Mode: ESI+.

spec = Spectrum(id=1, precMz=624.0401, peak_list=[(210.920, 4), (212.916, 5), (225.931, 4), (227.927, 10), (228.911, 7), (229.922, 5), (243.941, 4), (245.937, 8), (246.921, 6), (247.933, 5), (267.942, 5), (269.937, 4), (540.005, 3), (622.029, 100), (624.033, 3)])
Likely inorganic or metal-containing ion. It comes off at 302 s.

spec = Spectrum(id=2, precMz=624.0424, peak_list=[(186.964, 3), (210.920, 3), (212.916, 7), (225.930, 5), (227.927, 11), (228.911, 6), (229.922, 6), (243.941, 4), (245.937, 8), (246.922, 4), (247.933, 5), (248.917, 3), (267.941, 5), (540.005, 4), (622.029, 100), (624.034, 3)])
Likely inorganic or metal-containing ion. It comes off at 423 s.

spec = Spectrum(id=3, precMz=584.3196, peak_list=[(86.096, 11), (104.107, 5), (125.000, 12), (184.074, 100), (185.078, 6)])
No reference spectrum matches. Tentative formulas, best first: C31H47NNaO8+ (100% of fragment height). Fragments with one fitting formula: 86.096 C5H12N+. It comes off at 613 s.

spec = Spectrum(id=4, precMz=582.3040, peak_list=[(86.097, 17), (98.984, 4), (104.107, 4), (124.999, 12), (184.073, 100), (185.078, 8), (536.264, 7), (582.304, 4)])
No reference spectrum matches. Tentative formulas, best first: C31H45NNaO8+ (100% of fragment height). Fragments with one fitting formula: 86.097 C5H12N+. It comes off at 644 s.

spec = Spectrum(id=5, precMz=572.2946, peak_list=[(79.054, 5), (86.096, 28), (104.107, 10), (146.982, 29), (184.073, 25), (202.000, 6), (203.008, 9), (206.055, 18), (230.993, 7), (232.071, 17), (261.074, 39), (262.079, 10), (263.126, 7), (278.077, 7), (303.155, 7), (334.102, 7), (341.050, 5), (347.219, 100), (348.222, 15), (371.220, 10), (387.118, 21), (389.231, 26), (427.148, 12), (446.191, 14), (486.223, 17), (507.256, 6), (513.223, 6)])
Ion formula probably C26H48NNaO9P+. Another ion of the same compound would help confirm this. It comes off at 810 s.

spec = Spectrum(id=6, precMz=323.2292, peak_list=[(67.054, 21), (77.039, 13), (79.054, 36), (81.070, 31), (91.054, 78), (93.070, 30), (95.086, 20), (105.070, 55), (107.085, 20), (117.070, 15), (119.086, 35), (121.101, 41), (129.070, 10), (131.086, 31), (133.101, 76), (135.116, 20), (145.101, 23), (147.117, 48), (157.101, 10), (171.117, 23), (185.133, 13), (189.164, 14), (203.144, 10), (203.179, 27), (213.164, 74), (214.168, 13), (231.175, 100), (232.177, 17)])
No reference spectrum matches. Formula: undetermined. Fragments with one fitting formula: 121.101 C9H13+, 119.086 C9H11+, 105.070 C8H9+, 93.070 C7H9+, 91.054 C7H7+, 81.070 C6H9+, 79.054 C6H7+, 67.054 C5H7+. It comes off at 820 s.

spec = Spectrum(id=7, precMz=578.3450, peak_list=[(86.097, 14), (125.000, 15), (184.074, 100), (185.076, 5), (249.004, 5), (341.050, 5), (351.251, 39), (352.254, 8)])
Main product ions: 184.074 C5H15NO4P+, 125.000 C2H6O4P+, 86.097 C5H12N+. Probably PC 20:2;O, C28H52NO9P, as [M+H]+. It comes off at 890 s.

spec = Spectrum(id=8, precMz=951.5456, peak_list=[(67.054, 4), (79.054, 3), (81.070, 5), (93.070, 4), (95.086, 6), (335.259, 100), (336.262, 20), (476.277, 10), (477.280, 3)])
Ion formula probably C46H85N2O14P2+. Another ion of the same compound would help confirm this. It comes off at 892 s.

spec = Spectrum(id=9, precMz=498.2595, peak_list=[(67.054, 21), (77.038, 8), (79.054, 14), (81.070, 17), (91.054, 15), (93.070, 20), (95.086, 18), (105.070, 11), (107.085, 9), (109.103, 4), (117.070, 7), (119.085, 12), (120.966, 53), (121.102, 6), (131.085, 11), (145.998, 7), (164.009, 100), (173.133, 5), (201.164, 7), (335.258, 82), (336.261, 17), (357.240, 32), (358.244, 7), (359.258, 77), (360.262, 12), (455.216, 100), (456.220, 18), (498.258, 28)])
Assigned ions: 455.216 C21H37NaO7P+, 164.009 C2H8NNaO4P+. Ion C23H42NNaO7P+, likely [M+Na]+ of C23H42NO7P; structure open. Class: Glycerophospholipids. It comes off at 893 s.

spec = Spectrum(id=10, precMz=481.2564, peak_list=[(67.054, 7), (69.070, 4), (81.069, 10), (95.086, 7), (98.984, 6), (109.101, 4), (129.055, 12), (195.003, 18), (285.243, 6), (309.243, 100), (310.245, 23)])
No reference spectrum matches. Formula: undetermined. Fragments with one fitting formula: 129.055 C6H9O3+, 95.086 C7H11+, 81.069 C6H9+, 67.054 C5H7+. It comes off at 920 s.

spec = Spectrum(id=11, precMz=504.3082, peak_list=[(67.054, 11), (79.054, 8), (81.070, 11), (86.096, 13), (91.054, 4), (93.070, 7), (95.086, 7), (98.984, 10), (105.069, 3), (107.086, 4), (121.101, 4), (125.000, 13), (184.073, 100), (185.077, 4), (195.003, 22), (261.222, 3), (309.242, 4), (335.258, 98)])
Peaks explained: 335.258 C21H35O3+, 184.073 C5H15NO4P+, 86.096 C5H12N+. Ion formula probably C25H47NO7P+. Class: Glycerophospholipids. It comes off at 925 s.
Chance of each structure for C25H46NO7P [M+H]+: CCC=CCC=CCC=CCCCCCCCC(=O)OCC(O)COP(=O)(O)OCCN(C)C: 0.35; not listed: 0.65

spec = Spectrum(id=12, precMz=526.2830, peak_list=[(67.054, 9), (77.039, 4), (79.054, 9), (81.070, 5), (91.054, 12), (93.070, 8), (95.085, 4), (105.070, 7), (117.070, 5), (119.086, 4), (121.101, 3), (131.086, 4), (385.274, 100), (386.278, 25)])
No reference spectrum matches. Formula: undetermined. Fragments with one fitting formula: 117.070 C9H9+, 105.070 C8H9+, 93.070 C7H9+, 91.054 C7H7+, 81.070 C6H9+, 79.054 C6H7+, 67.054 C5H7+. It comes off at 940 s.

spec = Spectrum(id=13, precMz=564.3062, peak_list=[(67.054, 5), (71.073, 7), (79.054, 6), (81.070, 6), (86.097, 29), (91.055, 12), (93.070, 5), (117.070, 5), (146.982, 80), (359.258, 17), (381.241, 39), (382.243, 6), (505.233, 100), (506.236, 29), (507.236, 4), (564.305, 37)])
Probably LPC 20:5, C28H48NO7P, as [M+Na]+. It comes off at 974 s.

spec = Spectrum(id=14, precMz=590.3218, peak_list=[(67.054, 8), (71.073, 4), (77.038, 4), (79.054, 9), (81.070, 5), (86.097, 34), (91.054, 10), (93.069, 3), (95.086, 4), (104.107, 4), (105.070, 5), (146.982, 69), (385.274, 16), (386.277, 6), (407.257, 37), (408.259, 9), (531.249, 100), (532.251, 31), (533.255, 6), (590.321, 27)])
Fragments: 531.249 C27H41NaO7P+, 385.274 C25H37O3+, 146.982 C2H5NaO4P+, 86.097 C5H12N+. Tentatively the lipid LPC 22:6 (C30H50NO7P, [M+Na]+). It comes off at 1042 s.

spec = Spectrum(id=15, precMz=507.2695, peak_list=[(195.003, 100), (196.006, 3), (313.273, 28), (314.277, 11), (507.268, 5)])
Probably LPG 16:0, C22H45O9P, as [M+Na]+. It comes off at 1056 s.

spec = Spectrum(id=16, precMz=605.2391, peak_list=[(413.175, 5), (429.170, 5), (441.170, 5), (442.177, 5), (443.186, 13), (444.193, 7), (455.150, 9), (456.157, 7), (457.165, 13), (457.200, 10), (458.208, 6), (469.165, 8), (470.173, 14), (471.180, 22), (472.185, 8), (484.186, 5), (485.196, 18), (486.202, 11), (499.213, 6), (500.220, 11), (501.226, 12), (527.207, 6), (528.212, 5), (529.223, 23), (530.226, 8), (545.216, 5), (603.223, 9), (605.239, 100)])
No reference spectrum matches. Formula: undetermined. Neutral losses: C2H4O2 to 545.216, C6H10O5 to 443.186. It comes off at 1139 s.

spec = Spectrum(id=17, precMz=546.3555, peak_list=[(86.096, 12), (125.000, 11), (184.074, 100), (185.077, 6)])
Fragments: 184.074 C5H15NO4P+, 125.000 C2H6O4P+, 86.096 C5H12N+. Probably LPC 20:3, C28H52NO7P, as [M+H]+. It comes off at 1176 s.

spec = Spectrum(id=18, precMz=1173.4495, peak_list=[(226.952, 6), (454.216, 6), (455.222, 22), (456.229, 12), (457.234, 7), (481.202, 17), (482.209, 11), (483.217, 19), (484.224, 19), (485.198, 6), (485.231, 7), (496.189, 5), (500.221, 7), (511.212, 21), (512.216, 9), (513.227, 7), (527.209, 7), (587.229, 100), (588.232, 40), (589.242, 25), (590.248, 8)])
Ion formula probably C70H61N8O10+. Much of the strong signal is not assigned to this ion. It comes off at 1186 s.

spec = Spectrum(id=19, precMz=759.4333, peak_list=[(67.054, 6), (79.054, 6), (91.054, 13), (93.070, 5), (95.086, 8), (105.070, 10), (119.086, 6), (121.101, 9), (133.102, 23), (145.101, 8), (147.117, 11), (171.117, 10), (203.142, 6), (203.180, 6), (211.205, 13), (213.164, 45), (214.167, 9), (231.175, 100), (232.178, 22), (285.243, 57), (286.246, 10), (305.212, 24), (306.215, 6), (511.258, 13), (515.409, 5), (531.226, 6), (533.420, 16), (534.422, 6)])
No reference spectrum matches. Formula: undetermined. Fragments with one fitting formula: 171.117 C13H15+, 147.117 C11H15+, 145.101 C11H13+, 133.102 C10H13+, 121.101 C9H13+, 105.070 C8H9+, 95.086 C7H11+, 91.054 C7H7+. It comes off at 1235 s.

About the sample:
Organism or sample type: Pseudo-nitzschia multistriata
Mass spectrometer: Bruker Daltonics maXis series
Material: cell pellet endo-metabolites
Medium: artificial sea water
Title: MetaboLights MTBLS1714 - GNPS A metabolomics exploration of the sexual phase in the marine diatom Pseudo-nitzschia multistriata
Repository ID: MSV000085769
